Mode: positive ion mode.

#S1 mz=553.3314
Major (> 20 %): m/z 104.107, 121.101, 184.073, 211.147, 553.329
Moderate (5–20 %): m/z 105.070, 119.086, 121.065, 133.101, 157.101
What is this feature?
Fragments with one fitting formula: 157.101 C12H13+, 133.101 C10H13+, 121.101 C9H13+, 121.065 C8H9O+, 119.086 C9H11+, 105.070 C8H9+, 104.107 C5H14NO+. RT = 15.4 min

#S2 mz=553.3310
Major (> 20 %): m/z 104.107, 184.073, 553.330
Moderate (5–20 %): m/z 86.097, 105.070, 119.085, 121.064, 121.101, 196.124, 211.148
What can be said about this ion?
Fragments with one fitting formula: 121.101 C9H13+, 119.085 C9H11+, 105.070 C8H9+, 104.107 C5H14NO+, 86.097 C5H12N+. RT = 15.5 min

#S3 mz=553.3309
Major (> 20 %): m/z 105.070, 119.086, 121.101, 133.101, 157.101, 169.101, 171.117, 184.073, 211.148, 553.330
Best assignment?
Tentative formulas, best first: C37H45O4+ (91% of fragment height). Under C37H45O4+: peaks explained: 211.148 C16H19+, 171.117 C13H15+, 169.101 C13H13+, 157.101 C12H13+, 133.101 C10H13+, 121.101 C9H13+, 119.086 C9H11+, 105.070 C8H9+. RT = 15.2 min

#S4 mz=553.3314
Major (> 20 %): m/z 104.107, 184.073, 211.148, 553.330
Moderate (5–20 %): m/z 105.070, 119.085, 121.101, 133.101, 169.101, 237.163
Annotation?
Fragments with one fitting formula: 169.101 C13H13+, 133.101 C10H13+, 121.101 C9H13+, 119.085 C9H11+, 105.070 C8H9+, 104.107 C5H14NO+. RT = 15.5 min

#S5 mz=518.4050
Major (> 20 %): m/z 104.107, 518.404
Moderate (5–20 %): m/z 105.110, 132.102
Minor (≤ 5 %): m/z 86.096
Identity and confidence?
[M+H]+ of C28H55NO7; a weak lead is LDGCC 18:0, CCCCCCCCCCCCCCCCCC(=O)OCC(O)COC(OCC[N+](C)(C)C)C(=O)[O-] or something close to it. Estimated probability 0.61. RT = 15.4 min.
Assigned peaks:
  518.404 = precursor
  132.102 = C6H14NO2+
  104.107 = C5H14NO+
Chance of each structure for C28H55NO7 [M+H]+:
  LDGCC 18:0, CCCCCCCCCCCCCCCCCC(=O)OCC(O)COC(OCC[N+](C)(C)C)C(=O)[O-] 61%
  not listed 39%

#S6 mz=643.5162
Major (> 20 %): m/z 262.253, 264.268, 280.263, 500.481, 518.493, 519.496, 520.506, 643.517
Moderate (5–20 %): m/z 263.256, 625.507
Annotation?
[M+H]+ of C36H71N2O5P; a weak lead is CCCCCCCCCC=CCCC=CC(O)C(COP(=O)(O)CCN)NC(=O)CCCCCCCCCCCCCCC or something close to it. Estimated probability 0.65. RT = 15.2 min.
Assigned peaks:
  643.517 = precursor
  625.507 = C36H70N2O4P+ (H2O lost)
  518.493 = C34H64NO2+ (C2H8NO3P lost)
  500.481 = C34H62NO+ (C2H10NO4P lost)
  280.263 = C18H34NO+
  264.268 = C18H34N+
  262.253 = C18H32N+
Chance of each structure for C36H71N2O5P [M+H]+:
  CCCCCCCCCC=CCCC=CC(O)C(COP(=O)(O)CCN)NC(=O)CCCCCCCCCCCCCCC 65%
  not listed 35%

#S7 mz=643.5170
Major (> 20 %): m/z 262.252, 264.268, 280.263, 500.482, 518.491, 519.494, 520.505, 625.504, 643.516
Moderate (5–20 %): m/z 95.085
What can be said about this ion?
Best ion formula, uncertain: C36H72N2O5P+. Estimated probability 0.89. RT = 15.3 min.
Assigned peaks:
  643.516 = precursor
  500.482 = C34H62NO+ (C2H10NO4P lost)
  280.263 = C18H34NO+
  264.268 = C18H34N+
  262.252 = C18H32N+
  95.085 = C7H11+

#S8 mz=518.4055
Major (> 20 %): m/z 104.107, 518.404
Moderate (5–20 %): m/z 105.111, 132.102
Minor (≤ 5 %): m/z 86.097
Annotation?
[M+H]+ of C28H55NO7; a weak lead is LDGCC 18:0, CCCCCCCCCCCCCCCCCC(=O)OCC(O)COC(OCC[N+](C)(C)C)C(=O)[O-] or something close to it. Estimated probability 0.61. RT = 15.4 min.
Assigned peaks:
  518.404 = precursor
  132.102 = C6H14NO2+
  104.107 = C5H14NO+
  86.097 = C5H12N+
Chance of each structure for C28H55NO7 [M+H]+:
  LDGCC 18:0, CCCCCCCCCCCCCCCCCC(=O)OCC(O)COC(OCC[N+](C)(C)C)C(=O)[O-] 61%
  not listed 39%

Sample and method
Source: Orbicella faveolata
Acquired on: impact II
Preparation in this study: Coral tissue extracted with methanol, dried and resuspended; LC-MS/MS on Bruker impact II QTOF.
Material: coral tissue extract
Setting: Looe
Health: healthy (SCTLD absent)
Time: Winter
Title: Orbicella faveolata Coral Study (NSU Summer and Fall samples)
